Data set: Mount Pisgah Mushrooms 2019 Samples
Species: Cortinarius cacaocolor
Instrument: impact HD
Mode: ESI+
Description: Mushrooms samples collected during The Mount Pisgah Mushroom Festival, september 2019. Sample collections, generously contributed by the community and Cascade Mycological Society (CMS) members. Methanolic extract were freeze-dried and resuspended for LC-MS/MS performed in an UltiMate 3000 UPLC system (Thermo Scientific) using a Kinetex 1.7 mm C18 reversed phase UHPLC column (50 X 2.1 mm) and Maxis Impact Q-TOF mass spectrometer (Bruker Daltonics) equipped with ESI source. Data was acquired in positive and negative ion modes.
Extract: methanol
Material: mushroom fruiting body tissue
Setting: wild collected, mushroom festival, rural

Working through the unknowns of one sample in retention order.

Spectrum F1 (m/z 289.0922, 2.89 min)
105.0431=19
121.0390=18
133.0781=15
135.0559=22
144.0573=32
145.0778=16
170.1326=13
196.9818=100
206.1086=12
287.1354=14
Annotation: Tentative composition C11H14N4NaO4+. Another ion of the same compound would help confirm this. Some main peaks are unassigned, so the spectrum may be mixed.

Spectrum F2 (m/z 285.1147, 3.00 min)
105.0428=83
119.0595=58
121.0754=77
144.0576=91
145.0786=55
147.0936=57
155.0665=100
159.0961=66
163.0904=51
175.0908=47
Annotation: By mass alone: 121.0754 C7H9N2+, 119.0595 C7H7N2+. No formula scored well. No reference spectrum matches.

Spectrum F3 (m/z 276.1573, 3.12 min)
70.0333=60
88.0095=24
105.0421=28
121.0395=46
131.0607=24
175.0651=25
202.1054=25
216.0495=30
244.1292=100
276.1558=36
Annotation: No formula scored well. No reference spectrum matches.

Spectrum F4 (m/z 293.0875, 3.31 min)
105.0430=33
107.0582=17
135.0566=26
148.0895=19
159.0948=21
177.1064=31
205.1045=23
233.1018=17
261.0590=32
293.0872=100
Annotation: No formula scored well. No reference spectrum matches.

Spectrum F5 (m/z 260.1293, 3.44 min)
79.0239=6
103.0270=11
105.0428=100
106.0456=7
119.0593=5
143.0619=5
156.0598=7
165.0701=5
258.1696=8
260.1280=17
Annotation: Tentative composition C15H18NO3+. (p = 0.81).
Assigned peaks: 260.1280 precursor; 165.0701 C13H9+

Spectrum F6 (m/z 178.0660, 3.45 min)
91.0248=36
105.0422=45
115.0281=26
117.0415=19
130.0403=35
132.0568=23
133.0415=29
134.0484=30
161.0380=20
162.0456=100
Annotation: Precursor loses NH3 to 161.0380. No formula scored well. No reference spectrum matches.

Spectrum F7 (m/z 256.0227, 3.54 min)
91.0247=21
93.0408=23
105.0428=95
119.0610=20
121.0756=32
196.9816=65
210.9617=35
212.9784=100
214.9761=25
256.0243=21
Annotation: No formula scored well. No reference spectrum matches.

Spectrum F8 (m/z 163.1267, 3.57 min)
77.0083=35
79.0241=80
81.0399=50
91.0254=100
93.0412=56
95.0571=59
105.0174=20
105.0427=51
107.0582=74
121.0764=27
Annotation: No formula scored well. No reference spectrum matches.

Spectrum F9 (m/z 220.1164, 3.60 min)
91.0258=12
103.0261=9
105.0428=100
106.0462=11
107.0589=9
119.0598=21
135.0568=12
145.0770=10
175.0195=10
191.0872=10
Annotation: No formula scored well. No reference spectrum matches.

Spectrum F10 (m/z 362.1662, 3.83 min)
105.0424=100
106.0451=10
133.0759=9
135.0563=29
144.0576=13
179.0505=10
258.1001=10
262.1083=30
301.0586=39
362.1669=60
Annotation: No formula scored well. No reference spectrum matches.

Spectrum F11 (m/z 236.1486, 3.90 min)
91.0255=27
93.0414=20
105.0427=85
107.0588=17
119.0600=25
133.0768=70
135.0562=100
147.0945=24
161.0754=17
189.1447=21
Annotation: By mass alone: 119.0600 C7H7N2+. No formula scored well. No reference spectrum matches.

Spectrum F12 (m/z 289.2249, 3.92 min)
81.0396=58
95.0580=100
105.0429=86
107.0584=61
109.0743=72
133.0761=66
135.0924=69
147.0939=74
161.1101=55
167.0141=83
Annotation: No formula scored well. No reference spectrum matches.

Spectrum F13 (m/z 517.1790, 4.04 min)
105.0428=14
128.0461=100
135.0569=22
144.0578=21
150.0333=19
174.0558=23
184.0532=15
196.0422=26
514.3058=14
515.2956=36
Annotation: No formula scored well. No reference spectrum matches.

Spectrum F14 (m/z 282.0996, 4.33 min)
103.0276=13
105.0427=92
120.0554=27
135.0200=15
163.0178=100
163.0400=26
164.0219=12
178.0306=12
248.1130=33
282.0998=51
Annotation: By mass alone: 120.0554 C6H6N3+. No formula scored well. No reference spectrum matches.

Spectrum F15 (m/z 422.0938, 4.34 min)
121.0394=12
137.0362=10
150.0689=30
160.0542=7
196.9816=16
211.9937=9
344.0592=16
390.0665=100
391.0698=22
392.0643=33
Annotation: Tentative composition C19H21ClN3O4S+. (p = 0.60).
Assigned peaks: 390.0665 C18H17ClN3O3S+; 344.0592 C14H17ClN2O4S+•; 211.9937 C9H7ClNOS+; 196.9816 C9H6ClOS+; 160.0542 C5H10N3OS+; 137.0362 C5H10ClO2+; 121.0394 C6H5N2O+
